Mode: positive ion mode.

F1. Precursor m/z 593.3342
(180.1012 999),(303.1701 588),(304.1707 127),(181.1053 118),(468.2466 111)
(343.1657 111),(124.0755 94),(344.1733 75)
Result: Tentatively Urobilinogen, CCC1=C(C)C(Cc2[nH]c(Cc3[nH]c(CC4NC(=O)C(C)=C4CC)c(C)c3CCC(=O)O)c(CCC(=O)O)c2C)NC1=O (C33H44N4O6, [M+H]+). Likely class: Tetrapyrroles and derivatives. Elutes at 5.4 min.
Possible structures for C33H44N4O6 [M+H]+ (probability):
Urobilinogen, CCC1=C(C)C(Cc2[nH]c(Cc3[nH]c(CC4NC(=O)C(C)=C4CC)c(C)c3CCC(=O)O)c(CCC(=O)O)c2C)NC1=O 0.65
CCC1=C(C)C(Cc2[nH]c(Cc3[nH]c(CC4NC(=O)C(CC)=C4C)c(C)c3CCC(=O)O)c(CCC(=O)O)c2C)NC1=O 0.06
other 0.29
Peak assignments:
124.0755 = C7H10NO+
180.1012 = C10H14NO2+
303.1701 = C17H23N2O3+
344.1733 = C22H22N3O+
468.2466 = C26H34N3O5+

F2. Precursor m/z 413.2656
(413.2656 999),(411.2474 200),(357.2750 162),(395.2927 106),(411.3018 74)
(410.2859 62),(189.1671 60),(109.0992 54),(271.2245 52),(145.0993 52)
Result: Ion formula probably C24H38NaO4+. Elutes at 5.5 min.

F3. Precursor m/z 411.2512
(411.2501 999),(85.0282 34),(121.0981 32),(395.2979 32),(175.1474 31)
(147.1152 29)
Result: Ion formula probably C24H36NaO4+. Elutes at 5.7 min.
Possible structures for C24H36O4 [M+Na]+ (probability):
CC1C=C(CCCCCCC=CCCCCCCC2=CC(C)OC2=O)C(=O)O1 0.23
CCC1CCC2C3CC=C4CC(OC(=O)CC(=O)O)CCC4(C)C3CCC12C 0.09
other 0.68
Peak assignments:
85.0282 = C4H5O2+
147.1152 = C11H15+
175.1474 = C13H19+
411.2501 = precursor

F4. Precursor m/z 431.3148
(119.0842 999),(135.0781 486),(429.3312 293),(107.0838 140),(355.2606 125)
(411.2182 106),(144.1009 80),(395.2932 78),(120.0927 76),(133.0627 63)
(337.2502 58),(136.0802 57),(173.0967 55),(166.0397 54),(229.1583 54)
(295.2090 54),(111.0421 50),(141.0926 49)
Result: The ion is C27H43O4+. Likely class: Steroids and steroid derivatives. This scan alone may not settle the call. Elutes at 5.8 min.
Possible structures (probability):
CC(CCCC(C)C1CCC2C3C(O)CC4CC(O)C(O)CC4(C)C3CC(O)C12C)C(=O)O as [M+H-2H2O]+ 0.12
CC1=C(CCC(C)CO)OC2CC3C4CCC5CC(O)CCC5(C)C4CC(=O)C3(C)C12 as [M+H]+ 0.05
other 0.83
Peak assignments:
119.0842 = C9H11+
229.1583 = C16H21O+
337.2502 = C24H33O+
355.2606 = C24H35O2+
395.2932 = C27H39O2+

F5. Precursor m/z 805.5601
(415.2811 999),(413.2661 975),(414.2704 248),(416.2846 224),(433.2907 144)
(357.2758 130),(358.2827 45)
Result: Ion C48H78NaO8+, likely [M+Na]+ of C48H78O8; structure open. Another ion of the same compound would help confirm this. Elutes at 6.0 min.

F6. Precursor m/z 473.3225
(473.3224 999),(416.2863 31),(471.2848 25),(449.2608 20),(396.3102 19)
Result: Ion formula probably C27H46NaO5+. This scan alone may not settle the call. Elutes at 6.1 min.

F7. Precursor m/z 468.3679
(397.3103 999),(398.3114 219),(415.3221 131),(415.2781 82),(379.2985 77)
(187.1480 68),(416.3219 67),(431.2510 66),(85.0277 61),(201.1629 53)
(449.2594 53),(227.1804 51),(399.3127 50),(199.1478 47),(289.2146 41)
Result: [M+NH4]+ of C27H46O5; probably trihydroxycholestanoic acid, CC(CCCC(C)C1CCC2C3C(O)CC4CC(O)CCC4(C)C3CC(O)C12C)C(=O)O or a near isomer. Likely class: Steroids and steroid derivatives. Elutes at 6.1 min.
Possible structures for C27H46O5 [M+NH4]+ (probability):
trihydroxycholestanoic acid, CC(CCCC(C)C1CCC2C3C(O)CC4CC(O)CCC4(C)C3CC(O)C12C)C(=O)O 0.41
CCC1C(O)C2C(CC(O)C3(C)C(C(C)CC(C)C(=O)O)CCC23)C2(C)CCC(O)CC12 0.09
3alpha,7alpha,24-trihydroxy-5beta-cholestan-26-oic acid, CC(CCC(O)C(C)C(=O)O)C1CCC2C3C(O)CC4CC(O)CCC4(C)C3CCC12C 0.06
1beta,3alpha,7alpha-trihydroxy-5beta-cholestan-26-oic acid, CC(CCCC(C)C1CCC2C3C(O)CC4CC(O)CC(O)C4(C)C3CCC12C)C(=O)O 0.05
CCCC1C(O)C2C(CC(O)C3(C)C(C(C)CCC(=O)O)CCC23)C2(C)CCC(O)CC12 0.05
other 0.34
Peak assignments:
85.0277 = C4H5O2+
187.1480 = C14H19+
199.1478 = C15H19+
201.1629 = C15H21+
379.2985 = C27H39O+
397.3103 = C27H41O2+

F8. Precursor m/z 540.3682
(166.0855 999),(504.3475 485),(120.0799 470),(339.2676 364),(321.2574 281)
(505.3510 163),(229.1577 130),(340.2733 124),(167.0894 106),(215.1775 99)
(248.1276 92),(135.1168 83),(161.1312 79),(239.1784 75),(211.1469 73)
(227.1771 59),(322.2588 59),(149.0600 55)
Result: Likely Phe-DCA, CC(CCC(=O)NC(Cc1ccccc1)C(=O)O)C1CCC2C3CCC4CC(O)CCC4(C)C3CC(O)C12C (C33H49NO5, [M+H]+). Likely class: Steroids and steroid derivatives. Elutes at 6.3 min.
Possible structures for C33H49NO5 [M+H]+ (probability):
Phe-DCA, CC(CCC(=O)NC(Cc1ccccc1)C(=O)O)C1CCC2C3CCC4CC(O)CCC4(C)C3CC(O)C12C 0.73
Phenylalanine conjugated chenodeoxycholic acid, CC(CCC(=O)NC(Cc1ccccc1)C(=O)O)C1CCC2C3C(O)CC4CC(O)CCC4(C)C3CCC12C 0.04
other 0.23
Peak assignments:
120.0799 = C8H10N+ phenylalanine immonium
135.1168 = C10H15+
161.1312 = C12H17+
166.0855 = C9H12NO2+
211.1469 = C16H19+
215.1775 = C16H23+
227.1771 = C17H23+
229.1577 = C16H21O+
239.1784 = C18H23+
248.1276 = C14H18NO3+
321.2574 = C24H33+
339.2676 = C24H35O+
504.3475 = C33H46NO3+

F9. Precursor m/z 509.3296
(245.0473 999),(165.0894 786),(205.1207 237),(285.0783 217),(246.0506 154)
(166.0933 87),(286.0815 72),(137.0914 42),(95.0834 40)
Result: Ion C29H49O5S+, likely [M+H]+ of C29H48O5S; structure open. Elutes at 6.5 min.
Possible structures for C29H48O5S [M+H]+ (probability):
Cc1c(C)c2c(c(C)c1OS(=O)(=O)O)CCC(C)(C=CCC(C)CCCC(C)CCCC(C)C)O2 (in silico) 0.10
other 0.90
Peak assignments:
165.0894 = C10H13O2+
205.1207 = C13H17O2+
245.0473 = C10H13O5S+
285.0783 = C13H17O5S+

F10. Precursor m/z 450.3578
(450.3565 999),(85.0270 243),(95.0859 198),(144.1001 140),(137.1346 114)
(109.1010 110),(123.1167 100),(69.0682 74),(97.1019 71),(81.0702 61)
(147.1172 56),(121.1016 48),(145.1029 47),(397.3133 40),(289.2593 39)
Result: The ion is C27H48NO4+. This scan alone may not settle the call. Elutes at 6.6 min.

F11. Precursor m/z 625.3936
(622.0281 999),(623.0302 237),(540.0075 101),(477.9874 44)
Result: Ion formula probably C34H57O10+. This spectrum alone may not be enough to confirm it. Some main peaks are unassigned, so the spectrum may be mixed. Elutes at 6.7 min.

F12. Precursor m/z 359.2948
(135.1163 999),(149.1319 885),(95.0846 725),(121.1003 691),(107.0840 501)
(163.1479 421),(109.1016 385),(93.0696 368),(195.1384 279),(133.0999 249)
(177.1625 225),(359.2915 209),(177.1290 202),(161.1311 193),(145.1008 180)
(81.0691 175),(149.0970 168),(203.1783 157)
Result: Tentatively Lithocholic acid, CC(CCC(=O)O)C1CCC2C3CCC4CC(O)CCC4(C)C3CCC12C (C24H40O3, [M+H-H2O]+). Likely class: Steroids and steroid derivatives. Elutes at 6.9 min.
Possible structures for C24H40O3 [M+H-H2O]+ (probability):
Lithocholic acid, CC(CCC(=O)O)C1CCC2C3CCC4CC(O)CCC4(C)C3CCC12C 0.59
CC(CCC(=O)O)C1CCC2C3CCC4CCCC(O)C4(C)C3CCC12C 0.04
7alpha-Hydroxy-5beta-cholan-24-oic Acid, CC(CCC(=O)O)C1CCC2C3C(O)CC4CCCCC4(C)C3CCC12C 0.03
other 0.34
Peak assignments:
81.0691 = C6H9+
93.0696 = C7H9+
95.0846 = C7H11+
109.1016 = C8H13+
121.1003 = C9H13+
133.0999 = C10H13+
135.1163 = C10H15+
145.1008 = C11H13+
149.1319 = C11H17+
161.1311 = C12H17+
163.1479 = C12H19+
177.1625 = C13H21+
203.1783 = C15H23+
359.2915 = precursor

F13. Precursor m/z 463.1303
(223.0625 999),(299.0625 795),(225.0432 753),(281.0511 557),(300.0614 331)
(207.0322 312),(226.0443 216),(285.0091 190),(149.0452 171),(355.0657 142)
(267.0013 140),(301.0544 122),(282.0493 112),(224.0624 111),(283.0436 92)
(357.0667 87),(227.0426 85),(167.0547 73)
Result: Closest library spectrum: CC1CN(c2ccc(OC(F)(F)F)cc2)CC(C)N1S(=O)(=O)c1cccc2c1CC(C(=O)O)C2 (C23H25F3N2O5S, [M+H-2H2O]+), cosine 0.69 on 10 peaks; too weak to name it. Formula: undetermined. Elutes at 7.8 min.

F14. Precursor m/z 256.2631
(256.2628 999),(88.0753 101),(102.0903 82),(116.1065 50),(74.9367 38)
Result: [M+H]+ of C16H33NO; a weak lead is Palmitamide, CCCCCCCCCCCCCCCC(N)=O or something close to it. Elutes at 7.8 min.
Possible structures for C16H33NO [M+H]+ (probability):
Palmitamide, CCCCCCCCCCCCCCCC(N)=O 0.38
other 0.62
Peak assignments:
88.0753 = C4H10NO+
102.0903 = C5H12NO+
116.1065 = C6H14NO+
256.2628 = precursor

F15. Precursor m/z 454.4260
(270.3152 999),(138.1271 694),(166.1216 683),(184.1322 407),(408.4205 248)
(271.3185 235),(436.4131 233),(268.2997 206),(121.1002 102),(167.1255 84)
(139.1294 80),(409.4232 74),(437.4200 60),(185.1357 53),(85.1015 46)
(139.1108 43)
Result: [M+H]+ of C28H55NO3; a weak lead is 10-(octadecylamino)-10-oxodecanoic acid, CCCCCCCCCCCCCCCCCCNC(=O)CCCCCCCCC(=O)O or something close to it. Likely class: Fatty Acyls. Elutes at 9.2 min.
Possible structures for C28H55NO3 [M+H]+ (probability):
10-(octadecylamino)-10-oxodecanoic acid, CCCCCCCCCCCCCCCCCCNC(=O)CCCCCCCCC(=O)O 0.69
other 0.31
Peak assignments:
85.1015 = C6H13+
121.1002 = C9H13+
138.1271 = C9H16N+
139.1108 = C9H15O+
166.1216 = C10H16NO+
184.1322 = C10H18NO2+
268.2997 = C18H38N+
270.3152 = C18H40N+
436.4131 = C28H54NO2+

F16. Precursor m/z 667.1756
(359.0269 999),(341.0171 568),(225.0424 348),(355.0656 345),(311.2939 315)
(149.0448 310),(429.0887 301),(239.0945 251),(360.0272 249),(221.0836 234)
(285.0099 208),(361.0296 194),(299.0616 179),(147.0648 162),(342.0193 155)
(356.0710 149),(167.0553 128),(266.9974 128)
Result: Likely siloxane background ion. Elutes at 9.5 min.

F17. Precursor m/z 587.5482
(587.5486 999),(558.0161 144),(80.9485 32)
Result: The ion is C36H72N2NaO2+. Another ion of the same compound would help confirm this. Elutes at 9.7 min.

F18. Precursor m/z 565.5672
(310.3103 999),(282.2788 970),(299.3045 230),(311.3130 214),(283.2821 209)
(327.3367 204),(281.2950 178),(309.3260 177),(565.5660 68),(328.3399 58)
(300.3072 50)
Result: [M+H]+ of C36H72N2O2; probably N-[2-(hexadecanoylamino)ethyl]octadecanamide, CCCCCCCCCCCCCCCCCC(=O)NCCNC(=O)CCCCCCCCCCCCCCC or a near isomer. Likely class: Fatty Acyls. Elutes at 9.7 min.
Possible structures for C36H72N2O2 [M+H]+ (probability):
N-[2-(hexadecanoylamino)ethyl]octadecanamide, CCCCCCCCCCCCCCCCCC(=O)NCCNC(=O)CCCCCCCCCCCCCCC 0.73
other 0.27
Peak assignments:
281.2950 = C18H37N2+
282.2788 = C18H36NO+
299.3045 = C18H39N2O+
309.3260 = C20H41N2+
310.3103 = C20H40NO+
327.3367 = C20H43N2O+
565.5660 = precursor

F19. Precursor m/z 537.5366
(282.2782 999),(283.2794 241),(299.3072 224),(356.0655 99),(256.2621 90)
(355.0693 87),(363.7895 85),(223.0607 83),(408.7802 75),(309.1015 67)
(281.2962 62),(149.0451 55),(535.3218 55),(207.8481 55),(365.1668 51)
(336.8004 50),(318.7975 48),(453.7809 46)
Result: [M+H]+ of C34H68N2O2; a weak lead is N-[2-(hexadecanoylamino)ethyl]hexadecanamide, CCCCCCCCCCCCCCCC(=O)NCCNC(=O)CCCCCCCCCCCCCCC or something close to it. This scan alone may not settle the call. Elutes at 9.8 min.
Possible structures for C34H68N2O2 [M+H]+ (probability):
N-[2-(hexadecanoylamino)ethyl]hexadecanamide, CCCCCCCCCCCCCCCC(=O)NCCNC(=O)CCCCCCCCCCCCCCC 0.56
2-hexyl-N-[2-(2-hexyldecanoylamino)ethyl]decanamide, CCCCCCCCC(CCCCCC)C(=O)NCCNC(=O)C(CCCCCC)CCCCCCCC 0.03
other 0.41
Peak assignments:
256.2621 = C16H34NO+
282.2782 = C18H36NO+

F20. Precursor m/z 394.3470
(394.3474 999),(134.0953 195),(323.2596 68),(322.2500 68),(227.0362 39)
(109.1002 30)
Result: Likely DODPA, CC(C)(C)CC(C)(C)c1ccc(Nc2ccc(C(C)(C)CC(C)(C)C)cc2)cc1 (C28H43N, [M+H]+). Likely class: Benzene and substituted derivatives. Elutes at 9.9 min.
Possible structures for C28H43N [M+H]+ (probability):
DODPA, CC(C)(C)CC(C)(C)c1ccc(Nc2ccc(C(C)(C)CC(C)(C)C)cc2)cc1 0.77
CCC(C)CC(C)(C)c1ccc(Nc2ccc(C(C)(C)CC(C)(C)C)cc2)cc1 0.08
CC(C)CCC(C)(C)c1ccc(Nc2ccc(C(C)(C)CC(C)(C)C)cc2)cc1 0.04
other 0.11
Peak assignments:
109.1002 = C8H13+
134.0953 = C9H12N+
322.2500 = C23H32N+
323.2596 = C23H33N+•
394.3474 = precursor

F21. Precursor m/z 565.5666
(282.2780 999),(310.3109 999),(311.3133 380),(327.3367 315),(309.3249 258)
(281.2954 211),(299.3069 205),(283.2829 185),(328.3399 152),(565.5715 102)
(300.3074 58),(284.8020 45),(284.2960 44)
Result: Ion formula probably C36H73N2O2+. This spectrum alone may not be enough to confirm it. Elutes at 10.3 min.

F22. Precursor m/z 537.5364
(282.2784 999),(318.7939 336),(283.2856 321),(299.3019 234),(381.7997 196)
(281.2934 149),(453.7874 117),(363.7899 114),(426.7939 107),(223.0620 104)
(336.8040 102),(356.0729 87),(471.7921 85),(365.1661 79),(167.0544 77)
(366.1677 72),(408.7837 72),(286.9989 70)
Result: [M+H]+ of C34H68N2O2; a weak lead is N-[2-(hexadecanoylamino)ethyl]hexadecanamide, CCCCCCCCCCCCCCCC(=O)NCCNC(=O)CCCCCCCCCCCCCCC or something close to it. Likely class: Fatty Acyls. Elutes at 10.5 min.
Possible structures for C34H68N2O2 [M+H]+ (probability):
N-[2-(hexadecanoylamino)ethyl]hexadecanamide, CCCCCCCCCCCCCCCC(=O)NCCNC(=O)CCCCCCCCCCCCCCC 0.62
other 0.38
Peak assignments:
281.2934 = C18H37N2+
282.2784 = C18H36NO+

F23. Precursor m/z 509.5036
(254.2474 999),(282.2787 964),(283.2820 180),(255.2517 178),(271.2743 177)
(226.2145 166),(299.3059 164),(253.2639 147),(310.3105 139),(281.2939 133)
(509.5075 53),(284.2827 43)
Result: [M+H]+ of C32H64N2O2; a weak lead is N-[2-(tetradecanoylamino)ethyl]hexadecanamide, CCCCCCCCCCCCCCCC(=O)NCCNC(=O)CCCCCCCCCCCCC or something close to it. Likely class: Fatty Acyls. Elutes at 10.6 min.
Possible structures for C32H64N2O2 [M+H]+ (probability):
N-[2-(tetradecanoylamino)ethyl]hexadecanamide, CCCCCCCCCCCCCCCC(=O)NCCNC(=O)CCCCCCCCCCCCC 0.50
other 0.50
Peak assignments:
226.2145 = C14H28NO+
253.2639 = C16H33N2+
254.2474 = C16H32NO+
271.2743 = C16H35N2O+
281.2939 = C18H37N2+
282.2787 = C18H36NO+
299.3059 = C18H39N2O+
310.3105 = C20H40NO+
509.5075 = precursor

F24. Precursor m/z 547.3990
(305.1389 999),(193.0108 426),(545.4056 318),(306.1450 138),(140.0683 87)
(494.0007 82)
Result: Ion formula probably C33H55O6+. This scan alone may not settle the call. Elutes at 10.7 min.

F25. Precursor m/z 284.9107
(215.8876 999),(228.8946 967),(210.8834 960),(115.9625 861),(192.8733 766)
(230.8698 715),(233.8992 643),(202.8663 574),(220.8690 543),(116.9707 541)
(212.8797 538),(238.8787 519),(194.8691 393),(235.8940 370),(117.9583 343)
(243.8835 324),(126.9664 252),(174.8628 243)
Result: Likely inorganic or metal-containing ion. Elutes at 10.9 min.

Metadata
Sample origin: Acinonyx jubatus
Acquired on: maXis
Preparation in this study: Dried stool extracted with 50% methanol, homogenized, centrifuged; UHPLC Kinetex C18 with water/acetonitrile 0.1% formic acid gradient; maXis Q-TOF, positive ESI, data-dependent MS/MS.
Health: healthy
Treatment: pre-transition diet
Material: feces
Project: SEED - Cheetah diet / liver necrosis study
